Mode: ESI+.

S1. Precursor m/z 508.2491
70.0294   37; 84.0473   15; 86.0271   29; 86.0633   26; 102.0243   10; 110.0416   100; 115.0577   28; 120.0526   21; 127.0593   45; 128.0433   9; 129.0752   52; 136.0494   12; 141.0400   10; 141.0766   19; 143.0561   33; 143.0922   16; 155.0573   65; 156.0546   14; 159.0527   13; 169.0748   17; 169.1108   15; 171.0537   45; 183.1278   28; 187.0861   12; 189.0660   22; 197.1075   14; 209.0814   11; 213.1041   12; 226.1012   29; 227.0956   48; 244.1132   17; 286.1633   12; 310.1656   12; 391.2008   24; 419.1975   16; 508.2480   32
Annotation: Fragments with one fitting formula: 143.0922 C5H11N4O+, 141.0766 C5H9N4O+. Elutes at 2.8 min.

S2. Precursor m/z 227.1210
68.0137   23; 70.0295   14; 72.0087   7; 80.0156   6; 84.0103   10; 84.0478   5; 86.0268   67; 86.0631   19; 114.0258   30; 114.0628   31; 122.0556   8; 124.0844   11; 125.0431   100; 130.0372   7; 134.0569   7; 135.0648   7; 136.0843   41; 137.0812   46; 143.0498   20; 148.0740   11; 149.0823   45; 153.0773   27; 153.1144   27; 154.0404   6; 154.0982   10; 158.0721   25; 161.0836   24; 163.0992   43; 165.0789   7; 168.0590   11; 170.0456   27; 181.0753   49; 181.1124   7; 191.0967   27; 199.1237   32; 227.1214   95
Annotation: No confident match or formula. Elutes at 2.9 min.

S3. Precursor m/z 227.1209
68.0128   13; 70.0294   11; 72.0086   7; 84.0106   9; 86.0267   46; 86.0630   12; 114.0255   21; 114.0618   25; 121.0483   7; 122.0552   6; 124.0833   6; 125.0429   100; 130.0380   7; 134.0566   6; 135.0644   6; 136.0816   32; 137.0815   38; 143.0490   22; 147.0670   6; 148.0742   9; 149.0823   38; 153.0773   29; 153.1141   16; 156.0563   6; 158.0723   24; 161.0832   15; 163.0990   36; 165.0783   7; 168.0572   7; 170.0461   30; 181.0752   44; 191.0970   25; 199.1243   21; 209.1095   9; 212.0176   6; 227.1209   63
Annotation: Fragments with one fitting formula: 68.0128 C3H2NO+. Elutes at 2.9 min.

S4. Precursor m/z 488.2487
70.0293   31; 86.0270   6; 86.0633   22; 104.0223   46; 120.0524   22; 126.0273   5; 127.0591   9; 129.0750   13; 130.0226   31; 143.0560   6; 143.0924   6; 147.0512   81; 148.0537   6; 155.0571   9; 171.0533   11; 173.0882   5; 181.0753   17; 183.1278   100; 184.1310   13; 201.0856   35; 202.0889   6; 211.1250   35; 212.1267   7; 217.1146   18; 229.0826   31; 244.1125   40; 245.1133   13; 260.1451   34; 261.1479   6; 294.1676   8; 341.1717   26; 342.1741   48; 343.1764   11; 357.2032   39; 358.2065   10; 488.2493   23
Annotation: Fragments with one fitting formula: 143.0924 C5H11N4O+, 70.0293 C3H4NO+. Elutes at 2.9 min.

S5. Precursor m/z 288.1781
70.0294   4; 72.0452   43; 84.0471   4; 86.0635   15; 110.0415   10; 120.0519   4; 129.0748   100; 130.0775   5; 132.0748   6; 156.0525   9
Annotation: Reads as magnesium adduct ion (MgC13H28O5+). Elutes at 2.9 min.

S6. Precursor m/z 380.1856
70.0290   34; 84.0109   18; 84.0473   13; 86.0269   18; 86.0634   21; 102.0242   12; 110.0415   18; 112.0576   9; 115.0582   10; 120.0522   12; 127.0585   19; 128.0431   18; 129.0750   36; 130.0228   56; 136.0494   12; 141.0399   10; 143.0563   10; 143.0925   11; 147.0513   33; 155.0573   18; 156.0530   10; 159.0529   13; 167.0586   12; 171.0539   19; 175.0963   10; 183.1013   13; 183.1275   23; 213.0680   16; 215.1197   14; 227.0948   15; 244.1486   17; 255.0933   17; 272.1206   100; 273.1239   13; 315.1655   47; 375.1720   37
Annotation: Fragments with one fitting formula: 143.0925 C5H11N4O+, 70.0290 C3H4NO+. Elutes at 2.9 min.

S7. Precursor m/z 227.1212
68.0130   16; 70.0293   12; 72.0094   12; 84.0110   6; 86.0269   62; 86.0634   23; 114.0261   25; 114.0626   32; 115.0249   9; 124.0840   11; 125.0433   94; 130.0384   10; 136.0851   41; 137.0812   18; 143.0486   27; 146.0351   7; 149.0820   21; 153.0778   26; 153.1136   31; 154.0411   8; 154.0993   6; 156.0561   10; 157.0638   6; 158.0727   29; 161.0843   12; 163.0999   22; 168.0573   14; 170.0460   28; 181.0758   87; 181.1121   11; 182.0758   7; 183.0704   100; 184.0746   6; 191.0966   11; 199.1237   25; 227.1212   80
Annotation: Fragments with one fitting formula: 153.1136 C7H13N4+, 70.0293 C3H4NO+, 68.0130 C3H2NO+. Elutes at 2.9 min.

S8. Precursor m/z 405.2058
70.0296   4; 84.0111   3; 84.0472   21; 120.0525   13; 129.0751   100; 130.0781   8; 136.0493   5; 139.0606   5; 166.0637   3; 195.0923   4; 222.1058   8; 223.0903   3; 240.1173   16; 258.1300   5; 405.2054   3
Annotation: Reads as magnesium adduct ion (MgC14H34N2O8Na+). Elutes at 2.8 min.

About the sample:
Organism or sample type: Staphylococcus sp.
MS platform: impact HD
Material: culture extract of skin isolate
Medium: TSB
Setting: human skin isolate
Extract: SPE HLB, 100% MeOH elution
Dataset: Human Skin Microbiome Isolates
MassIVE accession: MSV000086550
